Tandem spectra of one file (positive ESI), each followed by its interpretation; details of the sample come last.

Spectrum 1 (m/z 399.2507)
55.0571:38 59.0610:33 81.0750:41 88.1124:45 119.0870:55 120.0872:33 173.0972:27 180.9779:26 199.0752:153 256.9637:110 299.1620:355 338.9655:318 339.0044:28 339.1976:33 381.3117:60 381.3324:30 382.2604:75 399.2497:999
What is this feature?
Tri(butoxyethyl)phosphate, CCCCOCCOP(=O)(OCCOCCCC)OCCOCCCC; C18H39O7P, [M+H]+. No standard was run. Eluted at 3.0 min.

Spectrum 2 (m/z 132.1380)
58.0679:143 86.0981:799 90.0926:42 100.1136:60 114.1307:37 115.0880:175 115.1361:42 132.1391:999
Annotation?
Tentative composition C7H18NO+. This spectrum alone may not be enough to confirm it. Some main peaks are unassigned, so the spectrum may be mixed. Eluted at 3.4 min.

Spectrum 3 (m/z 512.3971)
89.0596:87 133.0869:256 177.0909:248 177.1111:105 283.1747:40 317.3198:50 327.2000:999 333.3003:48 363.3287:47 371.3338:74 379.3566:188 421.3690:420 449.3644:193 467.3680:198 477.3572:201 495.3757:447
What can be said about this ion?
Tentative composition C29H54NO6+. This scan alone may not settle the call. Eluted at 3.7 min.

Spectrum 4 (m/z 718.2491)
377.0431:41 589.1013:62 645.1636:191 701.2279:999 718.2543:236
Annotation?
Formula candidates: C38H40NO13+ (100% of fragment height). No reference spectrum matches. Eluted at 3.8 min.

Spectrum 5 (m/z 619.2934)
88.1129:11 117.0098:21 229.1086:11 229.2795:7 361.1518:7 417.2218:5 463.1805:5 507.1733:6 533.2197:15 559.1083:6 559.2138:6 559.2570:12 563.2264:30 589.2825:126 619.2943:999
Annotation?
Losses from the precursor: CH2O to 589.2825. Small ions: 88.1129 C5H14N+. No formula scored well. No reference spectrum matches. Eluted at 4.3 min.

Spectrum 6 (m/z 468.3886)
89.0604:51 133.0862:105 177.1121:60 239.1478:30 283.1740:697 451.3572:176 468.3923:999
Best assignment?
Small ions: 133.0862 C6H13O3+, 89.0604 C4H9O2+. No formula scored well. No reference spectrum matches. Eluted at 4.4 min.

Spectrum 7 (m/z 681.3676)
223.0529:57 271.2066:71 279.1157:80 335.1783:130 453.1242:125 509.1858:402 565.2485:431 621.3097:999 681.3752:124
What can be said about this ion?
Formula candidates: C30H58NaO15+ (97% of fragment height). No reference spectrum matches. Eluted at 4.7 min.

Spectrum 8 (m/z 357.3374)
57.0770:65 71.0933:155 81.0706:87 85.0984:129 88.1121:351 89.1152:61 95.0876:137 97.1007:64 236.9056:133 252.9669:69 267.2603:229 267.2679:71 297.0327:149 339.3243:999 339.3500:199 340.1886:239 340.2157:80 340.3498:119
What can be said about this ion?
Small ions: 97.1007 C7H13+, 88.1121 C5H14N+, 81.0706 C6H9+. No formula scored well. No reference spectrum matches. Eluted at 4.9 min.

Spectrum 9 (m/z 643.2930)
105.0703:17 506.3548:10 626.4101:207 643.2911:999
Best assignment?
The ion is C33H50NaO7P2+. Another ion of the same compound would help confirm this. Eluted at 4.9 min.

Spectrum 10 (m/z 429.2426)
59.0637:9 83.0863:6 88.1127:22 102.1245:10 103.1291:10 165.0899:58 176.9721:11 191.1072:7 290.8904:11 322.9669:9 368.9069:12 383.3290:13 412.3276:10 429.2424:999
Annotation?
Small ions: 88.1127 C5H14N+, 83.0863 C6H11+. No formula scored well. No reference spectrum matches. Eluted at 5.0 min.

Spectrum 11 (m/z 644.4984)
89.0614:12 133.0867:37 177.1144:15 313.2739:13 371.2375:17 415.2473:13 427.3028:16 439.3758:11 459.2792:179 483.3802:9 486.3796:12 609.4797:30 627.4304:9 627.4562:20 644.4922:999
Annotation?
Ion C32H70NO11+, likely [M+NH4]+ of C32H66O11; structure open. Eluted at 5.0 min.
Structure candidates for C32H66O11 [M+NH4]+, most likely first: 23% CCCCCCCCCCCCOCCOCCOCCOCCOCCOCCOCCOCCOCCOCCO; 3% CCCCCCCCCCC(C)OCCOCCOCCOCCOCCOCCOCCOCCOCCOCCO (in silico); 74% none of these
Assigned peaks: m/z 644.4922 C32H70NO11+ precursor; m/z 459.2792 C20H43O11+ (C12H27N lost); m/z 313.2739 C19H37O3+; m/z 133.0867 C6H13O3+

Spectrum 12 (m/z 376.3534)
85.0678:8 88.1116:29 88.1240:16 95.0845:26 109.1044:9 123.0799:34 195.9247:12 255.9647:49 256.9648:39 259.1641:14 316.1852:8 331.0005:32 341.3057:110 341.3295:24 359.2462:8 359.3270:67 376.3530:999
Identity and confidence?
Losses from the precursor: NH3 to 359.3270. Small ions: 88.1116 C5H14N+. No formula scored well. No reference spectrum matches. Eluted at 5.0 min.

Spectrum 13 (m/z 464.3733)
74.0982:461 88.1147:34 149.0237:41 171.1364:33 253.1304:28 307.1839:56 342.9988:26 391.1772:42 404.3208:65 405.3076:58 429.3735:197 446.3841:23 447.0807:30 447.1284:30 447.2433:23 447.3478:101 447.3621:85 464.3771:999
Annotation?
Tentative composition C28H50NO4+. This scan alone may not settle the call. Eluted at 5.3 min.

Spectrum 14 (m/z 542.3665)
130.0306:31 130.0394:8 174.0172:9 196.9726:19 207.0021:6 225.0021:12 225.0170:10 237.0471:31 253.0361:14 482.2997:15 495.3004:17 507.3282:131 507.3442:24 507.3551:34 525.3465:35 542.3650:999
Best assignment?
Losses from the precursor: H2O + NH3 to 507.3282. Small ions: 130.0394 C7H4N3+. No formula scored well. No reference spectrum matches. Eluted at 5.3 min.

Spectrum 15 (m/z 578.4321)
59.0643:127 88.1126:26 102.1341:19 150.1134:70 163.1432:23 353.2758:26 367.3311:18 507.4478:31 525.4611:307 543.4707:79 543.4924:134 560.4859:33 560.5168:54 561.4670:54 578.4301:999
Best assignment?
Small ions: 150.1134 C6H16NO3+, 88.1126 C5H14N+. No formula scored well. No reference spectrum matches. Eluted at 5.3 min.

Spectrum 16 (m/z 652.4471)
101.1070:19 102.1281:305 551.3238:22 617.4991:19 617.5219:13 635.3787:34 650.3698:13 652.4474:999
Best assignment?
Small ions: 102.1281 C6H16N+, 101.1070 C5H13N2+. No formula scored well. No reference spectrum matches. Eluted at 5.6 min.

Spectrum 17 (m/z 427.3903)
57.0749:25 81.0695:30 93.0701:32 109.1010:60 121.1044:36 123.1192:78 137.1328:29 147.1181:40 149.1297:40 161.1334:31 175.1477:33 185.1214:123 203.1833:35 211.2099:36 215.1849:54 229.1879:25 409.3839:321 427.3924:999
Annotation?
Small ions: 161.1334 C12H17+, 137.1328 C10H17+, 109.1010 C8H13+, 93.0701 C7H9+, 81.0695 C6H9+. No formula scored well. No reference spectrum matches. Eluted at 6.7 min.

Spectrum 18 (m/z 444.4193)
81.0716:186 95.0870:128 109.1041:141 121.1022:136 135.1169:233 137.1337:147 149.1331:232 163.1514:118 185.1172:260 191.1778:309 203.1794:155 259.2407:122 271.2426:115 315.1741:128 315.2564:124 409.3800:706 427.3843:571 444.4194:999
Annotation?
Small ions: 149.1331 C11H17+, 135.1169 C10H15+, 121.1022 C9H13+. No formula scored well. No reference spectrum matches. Eluted at 6.7 min.

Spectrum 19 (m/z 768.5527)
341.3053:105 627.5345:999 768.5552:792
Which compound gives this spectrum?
Tentative composition C43H79NO8P+. Eluted at 7.0 min.
Assigned peaks: m/z 768.5552 C43H79NO8P+ precursor; m/z 627.5345 C41H71O4+ (C2H8NO4P lost); m/z 341.3053 C21H41O3+

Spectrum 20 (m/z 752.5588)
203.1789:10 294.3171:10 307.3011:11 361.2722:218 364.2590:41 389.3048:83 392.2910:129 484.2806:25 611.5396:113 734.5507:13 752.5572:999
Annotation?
The ion is C43H79NO7P+. Class: Glycerophospholipids. Eluted at 7.2 min.
Assigned peaks: m/z 752.5572 C43H79NO7P+ precursor; m/z 734.5507 C43H77NO6P+ (H2O lost); m/z 611.5396 C41H71O3+ (C2H8NO4P lost); m/z 484.2806 C25H43NO6P+; m/z 392.2910 C20H43NO4P+; m/z 389.3048 C25H41O3+; m/z 307.3011 C21H39O+; m/z 294.3171 C20H40N+; m/z 203.1789 C15H23+

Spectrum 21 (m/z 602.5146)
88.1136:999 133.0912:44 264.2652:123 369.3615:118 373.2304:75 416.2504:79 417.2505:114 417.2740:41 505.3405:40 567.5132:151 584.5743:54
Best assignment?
Tentative composition C38H68NO4+. Eluted at 7.3 min.

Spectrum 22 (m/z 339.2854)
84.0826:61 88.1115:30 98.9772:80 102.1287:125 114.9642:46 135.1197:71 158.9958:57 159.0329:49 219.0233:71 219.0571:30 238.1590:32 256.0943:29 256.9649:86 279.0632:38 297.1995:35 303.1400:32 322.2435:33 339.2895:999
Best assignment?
Small ions: 102.1287 C6H16N+, 88.1115 C5H14N+. No formula scored well. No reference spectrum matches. Eluted at 7.7 min.

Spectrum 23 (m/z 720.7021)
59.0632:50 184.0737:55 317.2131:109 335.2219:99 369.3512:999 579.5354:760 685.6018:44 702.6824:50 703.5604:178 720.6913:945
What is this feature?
Formula candidates: C50H90NO+ (50% of fragment height). If right, neutral C50H86O, [M+NH4]+. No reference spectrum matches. Eluted at 8.7 min.

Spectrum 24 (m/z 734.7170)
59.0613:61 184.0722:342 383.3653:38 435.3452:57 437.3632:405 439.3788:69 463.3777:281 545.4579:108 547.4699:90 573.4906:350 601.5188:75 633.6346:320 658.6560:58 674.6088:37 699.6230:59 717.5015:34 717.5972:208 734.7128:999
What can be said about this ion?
Small ions: 59.0613 C2H7N2+. No formula scored well. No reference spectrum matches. Eluted at 8.9 min.

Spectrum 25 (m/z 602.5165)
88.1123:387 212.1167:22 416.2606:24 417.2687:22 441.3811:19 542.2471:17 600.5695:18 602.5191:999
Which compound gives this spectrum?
Small ions: 88.1123 C5H14N+. Formula candidates: C38H68NO4+ (43% of fragment height). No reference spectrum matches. Eluted at 9.1 min.

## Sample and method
Sample origin: Rattus norvegicus
This injection: material: plasma; time: 14 week of age; sex: Male; method: RP LC-QTOF; treatment: untrained control; strain: low capacity runner (LCR)
Dataset: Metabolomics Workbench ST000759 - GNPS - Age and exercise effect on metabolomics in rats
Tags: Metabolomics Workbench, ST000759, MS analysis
